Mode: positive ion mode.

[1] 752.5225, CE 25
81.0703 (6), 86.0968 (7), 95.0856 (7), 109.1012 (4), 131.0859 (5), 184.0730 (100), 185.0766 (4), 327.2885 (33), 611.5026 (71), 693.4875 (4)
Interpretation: Ion formula C42H75NO8P+; adduct and structure open. RT = 9.6 min

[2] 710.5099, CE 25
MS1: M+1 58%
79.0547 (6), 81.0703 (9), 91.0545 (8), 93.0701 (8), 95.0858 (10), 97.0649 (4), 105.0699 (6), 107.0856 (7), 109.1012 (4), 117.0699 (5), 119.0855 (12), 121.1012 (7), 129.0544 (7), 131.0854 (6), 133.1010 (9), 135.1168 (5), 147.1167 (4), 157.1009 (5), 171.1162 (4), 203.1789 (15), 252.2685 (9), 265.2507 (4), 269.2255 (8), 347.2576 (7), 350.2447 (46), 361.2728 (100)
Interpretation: Ion formula C40H73NO7P+; adduct and structure open. RT = 9.8 min

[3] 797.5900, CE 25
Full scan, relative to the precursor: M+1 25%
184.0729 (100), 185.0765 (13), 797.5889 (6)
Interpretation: Ion formula probably C45H83NO8P+. RT = 9.8 min

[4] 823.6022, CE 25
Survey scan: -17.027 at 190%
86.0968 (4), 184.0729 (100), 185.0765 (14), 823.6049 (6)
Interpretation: Ion formula probably C47H85NO8P+. RT = 9.8 min

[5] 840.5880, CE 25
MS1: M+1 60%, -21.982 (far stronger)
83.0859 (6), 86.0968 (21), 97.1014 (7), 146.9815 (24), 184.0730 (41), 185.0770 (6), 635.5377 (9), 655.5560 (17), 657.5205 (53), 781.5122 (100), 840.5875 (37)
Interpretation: Ion formula probably C48H84NNaO7P+. Class: Glycerophospholipids. Confidence 0.81. RT = 9.9 min.
Annotated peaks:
840.5875 = C48H84NNaO7P+ precursor
146.9815 = C2H5NaO4P+
97.1014 = C7H13+
86.0968 = C5H12N+
83.0859 = C6H11+

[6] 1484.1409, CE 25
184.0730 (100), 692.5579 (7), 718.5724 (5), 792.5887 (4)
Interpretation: Likely the lipid PC O-34:3 (C42H80NO7P, [2M+H]+). Another ion of the same compound would help confirm this. Confidence 0.78. RT = 10.0 min.
Annotated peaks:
184.0730 = C5H15NO4P+

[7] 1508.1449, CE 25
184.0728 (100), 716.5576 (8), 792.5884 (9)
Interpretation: Ion formula probably C86H161N2O14P2+. RT = 10.0 min.
Annotated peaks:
184.0728 = C5H15NO4P+

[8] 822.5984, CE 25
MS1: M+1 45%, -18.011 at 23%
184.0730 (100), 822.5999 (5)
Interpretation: C47H85NO8P+; most likely C47H84NO8P as [M+H]+. No structure assigned. Class: Glycerophospholipids. Confidence 0.90. RT = 10.1 min.
Annotated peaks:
822.5999 = C47H85NO8P+ precursor
184.0730 = C5H15NO4P+

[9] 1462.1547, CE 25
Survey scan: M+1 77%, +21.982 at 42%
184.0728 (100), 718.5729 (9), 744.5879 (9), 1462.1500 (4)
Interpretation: A weak lead: PC O-32:0, C40H82NO7P, [2M+Na]+. Another ion of the same compound would help confirm this. Confidence 0.55. RT = 10.2 min

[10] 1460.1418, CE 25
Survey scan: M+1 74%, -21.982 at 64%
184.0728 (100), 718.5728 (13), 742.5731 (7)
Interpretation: Ion formula probably C82H161N2O14P2+. RT = 10.2 min.
Annotated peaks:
184.0728 = C5H15NO4P+

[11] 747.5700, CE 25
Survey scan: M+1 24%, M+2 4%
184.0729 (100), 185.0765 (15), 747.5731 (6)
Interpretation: Likely the lipid PC 33:1 (C41H80NO8P, [M+H]+). What was isolated is the M+1 isotope of that ion. Confidence 0.86. RT = 10.2 min

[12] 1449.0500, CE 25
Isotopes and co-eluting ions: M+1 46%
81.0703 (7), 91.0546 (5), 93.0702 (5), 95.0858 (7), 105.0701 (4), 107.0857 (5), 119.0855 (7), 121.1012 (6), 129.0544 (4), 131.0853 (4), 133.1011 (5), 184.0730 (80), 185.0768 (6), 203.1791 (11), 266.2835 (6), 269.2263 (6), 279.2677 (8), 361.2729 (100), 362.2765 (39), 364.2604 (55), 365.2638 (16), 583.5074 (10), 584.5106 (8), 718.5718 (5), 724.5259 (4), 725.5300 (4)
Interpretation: By mass alone: 121.1012 C9H13+, 119.0855 C9H11+, 95.0858 C7H11+, 91.0546 C7H7+, 81.0703 C6H9+. RT = 10.3 min

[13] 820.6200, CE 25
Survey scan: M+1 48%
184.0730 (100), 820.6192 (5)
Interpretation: C48H87NO7P+; most likely C48H86NO7P as [M+H]+. No structure assigned. Confidence 0.85. RT = 10.3 min.
Annotated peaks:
820.6192 = C48H87NO7P+ precursor
184.0730 = C5H15NO4P+

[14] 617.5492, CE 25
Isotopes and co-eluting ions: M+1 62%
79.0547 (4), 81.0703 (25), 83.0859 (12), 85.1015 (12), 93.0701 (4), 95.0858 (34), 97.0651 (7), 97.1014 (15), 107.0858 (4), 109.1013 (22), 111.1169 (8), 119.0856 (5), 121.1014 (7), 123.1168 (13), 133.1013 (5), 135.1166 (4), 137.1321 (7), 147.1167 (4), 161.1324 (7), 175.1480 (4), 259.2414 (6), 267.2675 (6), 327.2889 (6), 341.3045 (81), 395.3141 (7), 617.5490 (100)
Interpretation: Ion formula probably C40H73O4+. RT = 10.3 min.
Annotated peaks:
617.5490 = C40H73O4+ precursor
341.3045 = C21H41O3+
327.2889 = C20H39O3+
259.2414 = C19H31+
175.1480 = C13H19+
161.1324 = C12H17+
147.1167 = C11H15+
137.1321 = C10H17+
135.1166 = C10H15+
133.1013 = C10H13+
123.1168 = C9H15+
121.1014 = C9H13+
119.0856 = C9H11+
111.1169 = C8H15+
109.1013 = C8H13+
107.0858 = C8H11+
97.1014 = C7H13+
97.0651 = C6H9O+
95.0858 = C7H11+
93.0701 = C7H9+
85.1015 = C6H13+
83.0859 = C6H11+
81.0703 = C6H9+
79.0547 = C6H7+

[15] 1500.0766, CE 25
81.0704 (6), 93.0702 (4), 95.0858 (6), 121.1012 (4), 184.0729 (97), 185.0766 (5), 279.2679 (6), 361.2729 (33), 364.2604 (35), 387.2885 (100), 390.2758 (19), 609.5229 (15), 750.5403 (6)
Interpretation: Likely the lipid PE O-38:6 (C43H76NO7P, [2M+H]+). Another ion of the same compound would help confirm this. Confidence 0.73. RT = 10.4 min.
Annotated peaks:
390.2758 = C20H41NO4P+
387.2885 = C25H39O3+
364.2604 = C18H39NO4P+
361.2729 = C23H37O3+
279.2679 = C19H35O+
184.0729 = C5H15NO4P+
121.1012 = C9H13+
95.0858 = C7H11+
93.0702 = C7H9+
81.0704 = C6H9+

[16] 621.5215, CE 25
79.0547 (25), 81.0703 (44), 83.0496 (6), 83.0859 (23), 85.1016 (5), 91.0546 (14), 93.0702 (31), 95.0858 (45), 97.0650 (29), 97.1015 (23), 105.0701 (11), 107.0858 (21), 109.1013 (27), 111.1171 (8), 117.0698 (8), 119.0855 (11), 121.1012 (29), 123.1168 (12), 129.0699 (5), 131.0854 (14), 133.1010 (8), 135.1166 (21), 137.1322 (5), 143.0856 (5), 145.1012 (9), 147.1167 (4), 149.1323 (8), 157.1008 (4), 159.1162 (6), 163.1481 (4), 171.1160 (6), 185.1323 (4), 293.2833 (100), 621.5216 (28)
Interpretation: Ion formula probably C42H69O3+. Another ion of the same compound would help confirm this. Confidence 0.52. RT = 10.4 min.
Annotated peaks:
621.5216 = C42H69O3+ precursor
293.2833 = C20H37O+
185.1323 = C14H17+
163.1481 = C12H19+
159.1162 = C12H15+
157.1008 = C12H13+
149.1323 = C11H17+
147.1167 = C11H15+
145.1012 = C11H13+
143.0856 = C11H11+
137.1322 = C10H17+
135.1166 = C10H15+
133.1010 = C10H13+
131.0854 = C10H11+
129.0699 = C10H9+
123.1168 = C9H15+
121.1012 = C9H13+
119.0855 = C9H11+
117.0698 = C9H9+
111.1171 = C8H15+
109.1013 = C8H13+
107.0858 = C8H11+
105.0701 = C8H9+
97.1015 = C7H13+
97.0650 = C6H9O+
95.0858 = C7H11+
93.0702 = C7H9+
91.0546 = C7H7+
85.1016 = C6H13+
83.0859 = C6H11+
83.0496 = C5H7O+
81.0703 = C6H9+
79.0547 = C6H7+

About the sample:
Source: Homo sapiens
Instrument: ABI Sciex 6600 TripleTOF
Study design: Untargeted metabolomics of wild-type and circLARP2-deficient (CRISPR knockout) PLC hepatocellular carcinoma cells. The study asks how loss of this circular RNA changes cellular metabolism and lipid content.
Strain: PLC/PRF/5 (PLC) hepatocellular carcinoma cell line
Material: Cultured cells
Genotype: circLARP2 knockout
Sample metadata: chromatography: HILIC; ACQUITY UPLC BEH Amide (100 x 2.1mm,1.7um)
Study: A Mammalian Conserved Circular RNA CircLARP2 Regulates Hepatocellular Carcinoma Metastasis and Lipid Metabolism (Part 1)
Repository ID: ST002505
